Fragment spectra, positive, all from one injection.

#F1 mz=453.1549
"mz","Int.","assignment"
"121.063","238",""
"185.061","165","C12H9O2+"
"187.076","75","C12H11O2+"
"262.104","74",""
"275.107","159","C19H15O2+"
"277.115","84",""
"279.103","999","C18H15O3+"
"280.106","218",""
"291.102","451","C19H15O3+"
"292.107","84",""
"293.118","310","C19H17O3+"
"294.121","63",""
"303.103","549","C20H15O3+"
"304.101","120",""
"305.116","87","C20H17O3+"
"314.096","165",""
"315.100","170","C21H15O3+"
"317.088","729",""
"318.093","136",""
"319.102","103",""
"321.113","517","C20H17O4+"
"322.115","95",""
"329.118","371","C22H17O3+"
"330.111","75",""
"342.089","120",""
"345.115","111","C22H17O4+"
"357.113","298","C23H17O4+ (loss of C2H8O4)"
"358.114","71",""
Result: Tentative composition C25H25O8+. Retention time: 210 s.

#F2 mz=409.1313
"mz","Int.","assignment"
"145.063","61","C10H9O+"
"149.061","61","C9H9O2+"
"174.067","61",""
"262.100","92",""
"277.122","181","C19H17O2+"
"278.121","64",""
"279.102","67","C18H15O3+"
"287.106","82","C20H15O2+"
"290.098","103",""
"291.102","999","C19H15O3+"
"292.106","230",""
"299.105","89","C21H15O2+"
"300.090","72",""
"302.095","73",""
"303.102","141","C20H15O3+"
"305.118","432","C20H17O3+"
"306.121","102",""
"314.094","81",""
"315.101","290","C21H15O3+ (loss of C2H6O4)"
"316.106","102",""
"317.106","93",""
"319.097","67","C20H15O4+ (loss of C3H6O3)"
"327.103","238","C22H15O3+ (loss of CH6O4)"
"328.105","109",""
"330.090","87",""
"333.113","141","C21H17O4+ (loss of C2H4O3)"
"345.108","77","C22H17O4+ (loss of CH2O2 + H2O)"
"373.106","79","C23H17O5+ (loss of 2 H2O)"
Result: C23H21O7+; most likely C23H20O7 as [M+H]+. No structure assigned. Retention time: 211 s.

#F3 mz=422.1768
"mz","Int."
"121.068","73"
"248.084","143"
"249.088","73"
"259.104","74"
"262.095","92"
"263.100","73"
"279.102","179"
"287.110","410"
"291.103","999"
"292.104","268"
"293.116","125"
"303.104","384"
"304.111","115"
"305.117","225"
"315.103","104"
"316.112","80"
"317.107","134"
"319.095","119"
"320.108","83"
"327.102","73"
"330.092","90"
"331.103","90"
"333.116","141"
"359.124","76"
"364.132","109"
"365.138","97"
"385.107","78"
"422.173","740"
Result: Candidate ion formulas, none certain: C21H29NO6P+, score 0.62; C20H28N3O5S+, score 0.38. The first would be C21H28NO6P as [M+H]+. Under C21H29NO6P+: main product ions: 364.132 C18H23NO5P+, 320.108 C16H19NO4P+, 316.112 C17H19NO3P+, 304.111 C16H19NO3P+, 303.104 C20H15O3+, 249.088 C10H18O5P+. Retention time: 212 s.

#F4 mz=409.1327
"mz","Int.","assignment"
"217.051","45","C12H9O4+"
"262.102","67",""
"273.093","43","C19H13O2+"
"274.101","50",""
"277.124","178","C19H17O2+"
"287.107","69","C20H15O2+"
"289.121","43","C20H17O2+"
"290.098","67",""
"291.105","999",""
"292.107","184",""
"299.107","76","C21H15O2+"
"300.089","65",""
"302.096","53",""
"303.104","112","C20H15O3+"
"305.121","380","C20H17O3+"
"306.122","75",""
"314.096","68",""
"315.103","288","C21H15O3+ (loss of C2H6O4)"
"316.108","81",""
"317.115","95","C21H17O3+ (loss of C2H4O4)"
"319.098","44","C20H15O4+ (loss of C3H6O3)"
"320.105","44",""
"327.105","221","C22H15O3+ (loss of CH6O4)"
"328.109","75",""
"330.092","67",""
"333.115","149","C21H17O4+ (loss of C2H4O3)"
"345.112","70","C22H17O4+ (loss of CH2O2 + H2O)"
"373.111","74","C23H17O5+ (loss of 2 H2O)"
Result: C23H21O7+; most likely C23H20O7 as [M+H]+. No structure assigned. Retention time: 214 s.

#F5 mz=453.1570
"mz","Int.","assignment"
"121.064","208","C8H9O+"
"173.059","48","C11H9O2+"
"185.060","128","C12H9O2+"
"261.095","63","C11H17O7+"
"262.102","60",""
"265.120","69","C18H17O2+"
"275.107","112","C19H15O2+"
"279.105","999",""
"280.108","201",""
"291.103","256","C19H15O3+"
"292.106","69",""
"293.120","214",""
"294.121","52",""
"299.107","65","C21H15O2+"
"303.104","521",""
"304.104","108",""
"314.096","156",""
"315.102","118","C21H15O3+"
"317.112","211",""
"321.115","390","C20H17O4+"
"322.120","103",""
"329.118","281","C22H17O3+"
"330.113","107",""
"342.090","85",""
"345.114","112","C22H17O4+"
"357.114","223","C23H17O4+ (loss of C2H8O4)"
"358.116","92",""
"375.124","79","C23H19O5+ (loss of C2H6O3)"
Result: Tentative composition C25H25O8+. Retention time: 215 s.

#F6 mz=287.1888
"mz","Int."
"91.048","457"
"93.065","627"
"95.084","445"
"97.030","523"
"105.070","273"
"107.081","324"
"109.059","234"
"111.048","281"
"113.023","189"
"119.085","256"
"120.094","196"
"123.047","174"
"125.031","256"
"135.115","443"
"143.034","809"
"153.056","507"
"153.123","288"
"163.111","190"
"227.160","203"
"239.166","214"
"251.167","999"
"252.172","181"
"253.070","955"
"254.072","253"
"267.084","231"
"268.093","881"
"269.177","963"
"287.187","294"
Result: Losses from the precursor: H2O to 269.177, 2 H2O to 251.167. Retention time: 220 s.

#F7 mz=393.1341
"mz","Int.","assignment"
"149.059","39",""
"173.058","51","C11H9O2+"
"246.103","67",""
"259.111","62","C19H15O+"
"262.101","104",""
"263.102","37",""
"272.083","48",""
"273.092","44","C19H13O2+"
"274.103","48",""
"276.082","77",""
"277.124","244","C19H17O2+"
"278.124","52",""
"287.108","93","C20H15O2+"
"288.110","35",""
"290.098","144",""
"291.104","999","C19H15O3+"
"292.106","199",""
"300.079","138",""
"305.119","545","C20H17O3+ (loss of C3H4O3)"
"306.120","123",""
"315.103","414","C21H15O3+ (loss of C2H6O3)"
"316.106","114",""
"319.098","200","C20H15O4+ (loss of C3H6O2)"
"320.097","84",""
"333.114","266","C21H17O4+ (loss of C2H4O2)"
"334.118","64",""
"347.127","38",""
"357.116","74",""
Result: Tentative composition C23H21O6+. Retention time: 227 s.

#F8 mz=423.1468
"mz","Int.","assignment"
"215.089","87","C10H15O5+"
"260.083","35",""
"266.157","59",""
"275.107","79","C19H15O2+"
"279.102","61","C18H15O3+"
"291.105","210","C19H15O3+"
"292.106","60",""
"297.154","88",""
"299.121","53",""
"300.106","30",""
"302.098","45",""
"303.104","999","C20H15O3+"
"304.107","209",""
"305.112","46",""
"314.096","41",""
"315.100","36",""
"317.101","179","C17H17O6+"
"318.102","45",""
"327.108","52",""
"330.086","62",""
"331.095","162","C21H15O4+ (loss of C3H8O3)"
"332.096","37",""
"343.144","47",""
"345.109","48","C22H17O4+ (loss of C2H6O3)"
"359.089","76","C22H15O5+ (loss of C2H8O2)"
"403.066","86",""
"404.071","43",""
"405.133","84","C24H21O6+ (loss of H2O)"
Result: C24H23O7+; most likely C24H22O7 as [M+H]+. No structure assigned. Retention time: 228 s.

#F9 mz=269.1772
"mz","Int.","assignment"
"91.051","101",""
"93.066","60",""
"95.081","285",""
"105.066","87",""
"107.084","481","C8H11+"
"109.099","999",""
"110.101","83",""
"111.079","400","C7H11O+"
"112.086","60",""
"119.083","163",""
"121.097","130",""
"123.112","200",""
"125.094","389",""
"131.082","57",""
"133.101","119","C10H13+"
"134.102","60",""
"135.080","359","C9H11O+"
"137.095","319","C9H13O+"
"139.075","315","C8H11O2+"
"149.132","630","C11H17+"
"150.137","69",""
"151.146","354","C11H19+"
"153.080","80",""
"167.143","424","C11H19O+"
"168.147","57",""
"173.122","58",""
"191.143","90","C13H19O+ (loss of C2H6O3)"
"195.138","365","C12H19O2+ (loss of C3H6O2)"
Result: C15H25O4+; most likely C15H24O4 as [M+H]+. No structure assigned. Retention time: 229 s.

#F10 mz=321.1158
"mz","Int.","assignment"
"232.089","64",""
"233.095","26",""
"235.078","23",""
"236.083","28",""
"247.098","25",""
"248.088","25",""
"260.084","94",""
"261.091","60","C18H13O2+ (loss of C2H4O2)"
"262.098","34",""
"263.077","23",""
"264.079","86",""
"275.107","237","C19H15O2+ (loss of CH2O2)"
"276.110","53",""
"278.094","52",""
"279.104","999","C18H15O3+ (loss of C2H2O)"
"280.107","200",""
"288.077","31",""
"289.085","34",""
"290.094","49",""
"291.088","32",""
"293.118","36",""
"303.104","332","C20H15O3+ (loss of H2O)"
"304.107","83",""
"306.089","89",""
"321.114","95","C20H17O4+ precursor"
Result: Tentative composition C20H17O4+. Retention time: 232 s.

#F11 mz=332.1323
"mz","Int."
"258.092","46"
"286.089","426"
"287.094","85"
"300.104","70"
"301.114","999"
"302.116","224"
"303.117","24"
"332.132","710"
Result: Likely iron adduct ion: FeC14H28O5+. Retention time: 238 s.

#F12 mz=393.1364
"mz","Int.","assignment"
"145.064","28",""
"246.103","41",""
"259.110","52","C19H15O+"
"262.100","93",""
"272.085","40",""
"273.094","54","C19H13O2+"
"274.102","46",""
"276.081","41",""
"277.123","307","C19H17O2+"
"278.127","71",""
"287.109","114","C20H15O2+"
"290.097","115",""
"291.104","999","C19H15O3+"
"292.106","201",""
"300.080","99",""
"305.120","636","C20H17O3+ (loss of C3H4O3)"
"306.122","132",""
"314.096","28",""
"315.102","431","C21H15O3+ (loss of C2H6O3)"
"316.107","95",""
"319.100","42",""
"333.114","301","C21H17O4+ (loss of C2H4O2)"
"334.118","81",""
"342.089","39",""
"347.129","39",""
"357.112","78","C23H17O4+ (loss of 2 H2O)"
"358.115","32",""
"375.126","41","C23H19O5+ (loss of H2O)"
Result: Tentative composition C23H21O6+. Retention time: 238 s.

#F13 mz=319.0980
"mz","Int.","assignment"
"245.088","44",""
"246.082","25",""
"248.085","163",""
"249.089","42",""
"259.078","91",""
"260.084","35",""
"273.081","229",""
"274.083","67",""
"275.082","69",""
"276.080","151",""
"277.098","21",""
"279.102","53",""
"288.098","24",""
"291.103","999","C19H15O3+ (loss of CO)"
"292.107","213",""
"293.110","30",""
"301.081","28",""
"303.102","77",""
"304.085","22",""
"316.098","375",""
"317.103","179",""
Result: C20H15O4+; most likely C20H14O4 as [M+H]+. No structure assigned. A better scan would help confirm this. Retention time: 245 s.

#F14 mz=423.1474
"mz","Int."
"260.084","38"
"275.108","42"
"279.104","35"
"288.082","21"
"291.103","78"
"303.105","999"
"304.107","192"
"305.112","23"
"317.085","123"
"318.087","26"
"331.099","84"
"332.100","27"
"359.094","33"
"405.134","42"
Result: C24H23O7+; most likely C24H22O7 as [M+H]+. No structure assigned. Some main peaks are unassigned, so the spectrum may be mixed. Retention time: 247 s.

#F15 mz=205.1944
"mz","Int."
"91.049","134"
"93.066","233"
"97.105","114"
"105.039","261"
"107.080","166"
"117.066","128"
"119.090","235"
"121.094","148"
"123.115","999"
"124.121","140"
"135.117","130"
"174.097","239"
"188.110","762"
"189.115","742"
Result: Composition C15H25+; not identified further. A better scan would help confirm this. Some main peaks are unassigned, so the spectrum may be mixed. Retention time: 250 s.

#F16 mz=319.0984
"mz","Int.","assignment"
"202.077","18",""
"229.102","19",""
"231.080","18",""
"235.129","37",""
"245.099","57","C18H13O+ (loss of C2H2O3)"
"247.078","30","C17H11O2+ (loss of C3H4O2)"
"248.083","49",""
"249.087","19",""
"258.069","19",""
"259.075","29","C18H11O2+ (loss of C2H4O2)"
"260.086","22",""
"261.093","39","C18H13O2+ (loss of C2H2O2)"
"271.078","22",""
"272.087","20",""
"273.092","157","C19H13O2+ (loss of CH2O2)"
"274.099","37",""
"276.078","137",""
"277.086","25","C18H13O3+ (loss of C2H2O)"
"287.072","19",""
"289.084","33","C19H13O3+ (loss of CH2O)"
"291.103","268","C19H15O3+ (loss of CO)"
"292.105","55",""
"301.088","80","C20H13O3+ (loss of H2O)"
"302.093","36",""
"303.086","25",""
"304.075","606",""
"305.077","130",""
"319.098","999","C20H15O4+ precursor"
Result: C20H15O4+; most likely C20H14O4 as [M+H]+. No structure assigned. Retention time: 252 s.

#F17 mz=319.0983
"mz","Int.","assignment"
"202.077","38",""
"230.074","29",""
"245.098","72","C18H13O+ (loss of C2H2O3)"
"247.075","63","C17H11O2+ (loss of C3H4O2)"
"248.085","108",""
"249.089","27",""
"258.070","45",""
"259.077","71","C18H11O2+ (loss of C2H4O2)"
"260.083","43",""
"261.091","74","C18H13O2+ (loss of C2H2O2)"
"272.082","39",""
"273.093","147","C19H13O2+ (loss of CH2O2)"
"274.099","32",""
"275.076","76",""
"276.078","242",""
"277.082","47",""
"283.077","30",""
"287.072","40","C19H11O3+ (loss of CH4O)"
"289.081","54",""
"290.096","34",""
"291.103","561","C19H15O3+ (loss of CO)"
"292.107","114",""
"301.087","97","C20H13O3+ (loss of H2O)"
"302.093","43",""
"303.082","32",""
"304.074","858",""
"305.078","144",""
"319.098","999","C20H15O4+ precursor"
Result: C20H15O4+; most likely C20H14O4 as [M+H]+. No structure assigned. Retention time: 256 s.

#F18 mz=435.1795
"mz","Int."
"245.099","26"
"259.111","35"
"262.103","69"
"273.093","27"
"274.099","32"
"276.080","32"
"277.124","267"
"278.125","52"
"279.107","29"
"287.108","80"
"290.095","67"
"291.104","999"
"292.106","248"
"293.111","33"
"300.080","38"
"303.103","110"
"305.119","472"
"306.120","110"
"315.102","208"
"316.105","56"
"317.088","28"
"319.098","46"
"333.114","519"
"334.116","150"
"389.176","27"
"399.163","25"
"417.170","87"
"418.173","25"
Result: Candidate ion formulas, none certain: C18H31N2O8S+, score 0.17. Retention time: 264 s.

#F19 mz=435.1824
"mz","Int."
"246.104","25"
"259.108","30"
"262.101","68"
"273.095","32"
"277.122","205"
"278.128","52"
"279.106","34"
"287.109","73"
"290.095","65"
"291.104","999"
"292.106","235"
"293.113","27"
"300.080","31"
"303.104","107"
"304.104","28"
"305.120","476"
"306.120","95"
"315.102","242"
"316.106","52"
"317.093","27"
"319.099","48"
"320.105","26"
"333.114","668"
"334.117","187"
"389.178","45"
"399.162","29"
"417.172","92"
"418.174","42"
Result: Candidate ion formulas, none certain: C18H31N2O8S+, score 0.34. Retention time: 265 s.

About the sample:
Source: Streptomyces sp. QL37
Instrument: microTOF LC
Preparation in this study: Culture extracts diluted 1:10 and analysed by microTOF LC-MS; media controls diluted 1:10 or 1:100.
Genotype: empty vector pSET152
Medium: minimal medium (MM)
Study: Streptomyces species QL37 standards
Repository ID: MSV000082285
